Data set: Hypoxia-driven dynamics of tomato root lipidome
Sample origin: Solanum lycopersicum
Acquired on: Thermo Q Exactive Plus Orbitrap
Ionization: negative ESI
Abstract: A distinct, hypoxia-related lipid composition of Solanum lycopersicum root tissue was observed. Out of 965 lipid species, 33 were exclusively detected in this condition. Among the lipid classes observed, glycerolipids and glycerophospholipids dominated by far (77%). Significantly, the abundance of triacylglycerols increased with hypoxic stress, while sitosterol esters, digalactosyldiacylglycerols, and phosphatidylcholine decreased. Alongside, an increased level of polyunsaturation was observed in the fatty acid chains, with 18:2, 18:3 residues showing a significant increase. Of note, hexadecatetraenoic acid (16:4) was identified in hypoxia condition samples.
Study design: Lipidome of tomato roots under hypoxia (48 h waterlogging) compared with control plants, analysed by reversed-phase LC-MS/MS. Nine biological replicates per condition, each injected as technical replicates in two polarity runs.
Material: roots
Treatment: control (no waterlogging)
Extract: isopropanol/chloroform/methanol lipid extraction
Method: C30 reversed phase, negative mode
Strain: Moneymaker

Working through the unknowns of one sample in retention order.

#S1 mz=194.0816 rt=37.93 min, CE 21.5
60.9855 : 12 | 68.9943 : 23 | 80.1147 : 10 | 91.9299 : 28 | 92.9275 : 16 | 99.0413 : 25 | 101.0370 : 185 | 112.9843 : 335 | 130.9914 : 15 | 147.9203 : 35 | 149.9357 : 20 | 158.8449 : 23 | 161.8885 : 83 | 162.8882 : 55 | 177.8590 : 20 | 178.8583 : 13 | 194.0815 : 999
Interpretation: Reads as inorganic or metal-containing ion. A better scan would help confirm this. (p = 0.78)

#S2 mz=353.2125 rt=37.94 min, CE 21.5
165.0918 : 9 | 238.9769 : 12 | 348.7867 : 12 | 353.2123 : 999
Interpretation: Tentative composition C23H29O3-.

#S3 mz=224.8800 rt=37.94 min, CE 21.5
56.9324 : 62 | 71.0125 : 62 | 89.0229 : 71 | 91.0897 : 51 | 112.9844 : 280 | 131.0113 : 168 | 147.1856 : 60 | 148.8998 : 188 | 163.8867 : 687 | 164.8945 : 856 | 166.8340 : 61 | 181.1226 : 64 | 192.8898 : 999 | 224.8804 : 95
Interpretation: Reads as inorganic or metal-containing ion. (p = 0.80)

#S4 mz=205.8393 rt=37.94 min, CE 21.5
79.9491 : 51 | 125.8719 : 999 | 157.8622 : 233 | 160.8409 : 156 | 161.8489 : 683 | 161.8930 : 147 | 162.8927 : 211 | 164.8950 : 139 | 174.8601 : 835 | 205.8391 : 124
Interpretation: Reads as inorganic or metal-containing ion. (p = 0.80)

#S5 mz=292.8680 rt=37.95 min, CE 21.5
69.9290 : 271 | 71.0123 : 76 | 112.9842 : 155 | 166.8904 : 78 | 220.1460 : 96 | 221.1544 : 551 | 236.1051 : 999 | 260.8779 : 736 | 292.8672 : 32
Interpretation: Reads as inorganic or metal-containing ion. A better scan would help confirm this. (p = 0.78) The spectrum may be mixed.

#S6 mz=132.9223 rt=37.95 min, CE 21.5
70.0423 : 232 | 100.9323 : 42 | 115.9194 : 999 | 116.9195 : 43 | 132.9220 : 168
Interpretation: Reads as inorganic or metal-containing ion. A better scan would help confirm this. (p = 0.78)

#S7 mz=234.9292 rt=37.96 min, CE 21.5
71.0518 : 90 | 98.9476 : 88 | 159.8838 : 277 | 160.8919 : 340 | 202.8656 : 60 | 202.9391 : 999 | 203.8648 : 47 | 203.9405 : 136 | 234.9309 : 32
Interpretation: Reads as inorganic or metal-containing ion. (p = 0.80)

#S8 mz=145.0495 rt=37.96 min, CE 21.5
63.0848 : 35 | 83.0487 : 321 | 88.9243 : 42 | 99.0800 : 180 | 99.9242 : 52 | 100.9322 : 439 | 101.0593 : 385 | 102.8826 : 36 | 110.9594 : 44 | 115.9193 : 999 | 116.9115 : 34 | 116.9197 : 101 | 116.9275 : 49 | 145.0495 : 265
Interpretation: Reads as inorganic or metal-containing ion. A better scan would help confirm this. (p = 0.78) The spectrum may be mixed.

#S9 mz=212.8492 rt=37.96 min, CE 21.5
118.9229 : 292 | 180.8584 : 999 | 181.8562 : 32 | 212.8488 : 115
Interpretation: Reads as inorganic or metal-containing ion. (p = 0.80) The spectrum may be mixed.

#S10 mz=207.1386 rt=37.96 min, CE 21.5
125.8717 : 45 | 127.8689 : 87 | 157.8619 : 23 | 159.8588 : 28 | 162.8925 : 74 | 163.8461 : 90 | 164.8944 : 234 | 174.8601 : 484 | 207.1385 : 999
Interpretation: Reads as inorganic or metal-containing ion. (p = 0.80) The spectrum may be mixed.

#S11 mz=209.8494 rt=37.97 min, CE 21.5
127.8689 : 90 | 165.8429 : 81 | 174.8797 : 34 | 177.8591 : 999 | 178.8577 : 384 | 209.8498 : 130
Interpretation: Reads as inorganic or metal-containing ion. (p = 0.80)

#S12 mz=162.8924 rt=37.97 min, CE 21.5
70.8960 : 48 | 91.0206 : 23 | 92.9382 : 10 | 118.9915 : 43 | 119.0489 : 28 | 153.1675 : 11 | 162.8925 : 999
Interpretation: Reads as inorganic or metal-containing ion. A better scan would help confirm this. (p = 0.78)

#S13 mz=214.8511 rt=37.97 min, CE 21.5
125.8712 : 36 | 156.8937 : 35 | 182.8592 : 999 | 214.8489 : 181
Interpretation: Reads as inorganic or metal-containing ion. A better scan would help confirm this. (p = 0.78) The spectrum may be mixed.

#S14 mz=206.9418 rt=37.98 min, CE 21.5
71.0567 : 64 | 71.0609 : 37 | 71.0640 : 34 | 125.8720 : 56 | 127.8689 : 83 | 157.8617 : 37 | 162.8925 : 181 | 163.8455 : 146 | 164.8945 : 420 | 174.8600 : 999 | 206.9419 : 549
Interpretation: Reads as inorganic or metal-containing ion. (p = 0.80) The spectrum may be mixed.

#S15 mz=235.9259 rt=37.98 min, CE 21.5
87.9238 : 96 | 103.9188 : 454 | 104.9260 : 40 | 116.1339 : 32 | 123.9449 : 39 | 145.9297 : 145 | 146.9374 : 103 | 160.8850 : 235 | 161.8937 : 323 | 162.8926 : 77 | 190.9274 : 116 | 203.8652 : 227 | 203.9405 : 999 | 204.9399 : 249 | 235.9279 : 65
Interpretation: Reads as inorganic or metal-containing ion. (p = 0.80)

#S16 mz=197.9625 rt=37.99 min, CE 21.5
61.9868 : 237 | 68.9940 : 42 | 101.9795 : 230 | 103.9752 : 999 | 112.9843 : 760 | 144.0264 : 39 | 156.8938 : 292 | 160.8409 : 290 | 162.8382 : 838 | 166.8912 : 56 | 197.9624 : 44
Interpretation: Reads as inorganic or metal-containing ion. (p = 0.80) The spectrum may be mixed.

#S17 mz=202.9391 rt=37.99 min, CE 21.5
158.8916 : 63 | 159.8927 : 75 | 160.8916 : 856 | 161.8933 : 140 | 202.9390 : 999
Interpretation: Reads as inorganic or metal-containing ion. (p = 0.80)

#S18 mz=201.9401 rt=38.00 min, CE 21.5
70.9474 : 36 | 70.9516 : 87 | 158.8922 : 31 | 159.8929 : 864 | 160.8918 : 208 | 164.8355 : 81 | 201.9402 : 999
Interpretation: Reads as inorganic or metal-containing ion. (p = 0.80)

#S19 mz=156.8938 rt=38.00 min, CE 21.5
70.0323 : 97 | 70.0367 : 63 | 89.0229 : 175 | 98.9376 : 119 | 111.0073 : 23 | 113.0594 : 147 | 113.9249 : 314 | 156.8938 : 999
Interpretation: Reads as inorganic or metal-containing ion. (p = 0.80) The spectrum may be mixed.
